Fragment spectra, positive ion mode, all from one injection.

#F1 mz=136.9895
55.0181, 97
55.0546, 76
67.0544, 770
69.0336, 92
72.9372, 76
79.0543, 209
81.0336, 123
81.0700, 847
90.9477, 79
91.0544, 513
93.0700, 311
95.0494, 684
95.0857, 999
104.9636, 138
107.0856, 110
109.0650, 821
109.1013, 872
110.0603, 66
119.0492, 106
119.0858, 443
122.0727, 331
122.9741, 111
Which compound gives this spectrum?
Probably not a sample metabolite as such: iron adduct ion, FeC2H9O3+. A better scan would help confirm this. Confidence 0.95. It comes off at 12.8 min.

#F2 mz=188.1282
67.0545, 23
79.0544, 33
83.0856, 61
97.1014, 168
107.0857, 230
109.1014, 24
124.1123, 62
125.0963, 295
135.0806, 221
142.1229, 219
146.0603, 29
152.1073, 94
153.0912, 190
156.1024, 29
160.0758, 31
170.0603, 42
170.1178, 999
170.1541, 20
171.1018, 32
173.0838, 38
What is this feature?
[M+H]+ of C9H17NO3; best candidate, uncertain: 9-amino-9-oxononanoic acid, NC(=O)CCCCCCCC(=O)O. Class: Fatty Acyls. Confidence 0.52. It comes off at 12.9 min.
Annotated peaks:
83.0856 = C6H11+ (loss of C3H7NO3)
97.1014 = C7H13+ (loss of C2H5NO3)
107.0857 = C8H11+ (loss of CH7NO3)
124.1123 = C8H14N+ (loss of CH2O2 + H2O)
125.0963 = C8H13O+ (loss of CH5NO2)
135.0806 = C9H11O+ (loss of 2 H2O + NH3)
142.1229 = C8H16NO+ (loss of CH2O2)
152.1073 = C9H14NO+ (loss of 2 H2O)
153.0912 = C9H13O2+ (loss of H2O + NH3)
170.1178 = C9H16NO2+ (loss of H2O)
Possible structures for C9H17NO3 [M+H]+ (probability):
52% 9-amino-9-oxononanoic acid, NC(=O)CCCCCCCC(=O)O
7% 8-amino-7-oxononanoic acid, CC(N)C(=O)CCCCCC(=O)O
5% 8-amino-2-methyl-8-oxooctanoic acid, CC(CCCCCC(N)=O)C(=O)O
36% none of these

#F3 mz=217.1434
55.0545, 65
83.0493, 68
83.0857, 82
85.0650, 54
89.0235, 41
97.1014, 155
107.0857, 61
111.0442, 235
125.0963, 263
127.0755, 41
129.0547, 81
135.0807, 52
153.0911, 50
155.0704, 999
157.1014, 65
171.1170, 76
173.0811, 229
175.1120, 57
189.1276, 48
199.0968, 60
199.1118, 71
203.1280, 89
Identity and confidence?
C11H21O4+; most likely C11H20O4 as [M+H]+. No structure assigned. Confidence 0.81. It comes off at 12.9 min.
Annotated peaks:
55.0545 = C4H7+ (loss of C7H14O4)
83.0493 = C5H7O+ (loss of C6H14O3)
83.0857 = C6H11+ (loss of C5H10O4)
85.0650 = C5H9O+ (loss of C6H12O3)
89.0235 = C3H5O3+ (loss of C8H16O)
97.1014 = C7H13+ (loss of C4H8O4)
107.0857 = C8H11+ (loss of C3H10O4)
111.0442 = C6H7O2+ (loss of C5H14O2)
125.0963 = C8H13O+ (loss of C3H8O3)
127.0755 = C7H11O2+ (loss of C4H10O2)
129.0547 = C6H9O3+ (loss of C5H12O)
135.0807 = C9H11O+ (loss of C2H10O3)
153.0911 = C9H13O2+ (loss of C2H8O2)
155.0704 = C8H11O3+ (loss of C3H10O)
173.0811 = C8H13O4+ (loss of C3H8)
203.1280 = C10H19O4+ (loss of CH2)

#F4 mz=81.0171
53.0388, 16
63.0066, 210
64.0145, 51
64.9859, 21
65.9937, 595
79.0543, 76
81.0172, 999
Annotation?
Neutral losses: H2O to 63.0066. No confident formula. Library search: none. It comes off at 12.9 min.

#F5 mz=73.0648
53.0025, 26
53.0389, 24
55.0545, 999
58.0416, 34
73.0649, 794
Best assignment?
C4H9O+; most likely C4H8O as [M+H]+. No structure assigned. Class: Organooxygen compounds. Confidence 0.95. It comes off at 12.9 min.
Annotated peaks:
55.0545 = C4H7+ (loss of H2O)
73.0649 = C4H9O+ precursor
Possible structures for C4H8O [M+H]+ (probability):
47% Butanone, CCC(C)=O
11% 2-methylpropanal, CC(C)C=O
42% none of these

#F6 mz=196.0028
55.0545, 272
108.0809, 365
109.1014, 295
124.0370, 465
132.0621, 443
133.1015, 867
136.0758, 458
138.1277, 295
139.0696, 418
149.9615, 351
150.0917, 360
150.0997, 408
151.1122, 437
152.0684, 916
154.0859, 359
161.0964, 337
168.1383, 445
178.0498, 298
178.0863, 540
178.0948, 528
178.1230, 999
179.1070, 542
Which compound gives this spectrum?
Probably not a sample metabolite as such: iron adduct ion, FeC4H12O5+. A better scan would help confirm this. Confidence 0.95. It comes off at 12.9 min.

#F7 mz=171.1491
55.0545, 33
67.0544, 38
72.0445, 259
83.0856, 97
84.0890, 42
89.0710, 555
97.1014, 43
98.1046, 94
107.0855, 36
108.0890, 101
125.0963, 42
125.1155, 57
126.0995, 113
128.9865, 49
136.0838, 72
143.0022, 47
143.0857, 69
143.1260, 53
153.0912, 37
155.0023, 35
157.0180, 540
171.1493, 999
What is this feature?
Tentatively 3-Cyclohexyl-1,1-dimethylurea, CN(C)C(=O)NC1CCCCC1 or a related isomer (C9H18N2O, [M+H]+). It comes off at 12.9 min.

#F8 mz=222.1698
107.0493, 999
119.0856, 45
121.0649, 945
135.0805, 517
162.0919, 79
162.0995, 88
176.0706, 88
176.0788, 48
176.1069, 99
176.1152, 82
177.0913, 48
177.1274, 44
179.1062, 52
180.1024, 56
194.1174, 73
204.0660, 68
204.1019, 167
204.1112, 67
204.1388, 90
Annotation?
Best ion formula, uncertain: C10H24NO4+. Another ion of the same compound would help confirm this. Confidence 0.88. It comes off at 12.9 min.
Annotated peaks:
107.0493 = C7H7O+ (loss of C3H17NO3)
119.0856 = C9H11+ (loss of CH13NO4)
121.0649 = C8H9O+ (loss of C2H15NO3)

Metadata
Instrument: Q Exactive HF
This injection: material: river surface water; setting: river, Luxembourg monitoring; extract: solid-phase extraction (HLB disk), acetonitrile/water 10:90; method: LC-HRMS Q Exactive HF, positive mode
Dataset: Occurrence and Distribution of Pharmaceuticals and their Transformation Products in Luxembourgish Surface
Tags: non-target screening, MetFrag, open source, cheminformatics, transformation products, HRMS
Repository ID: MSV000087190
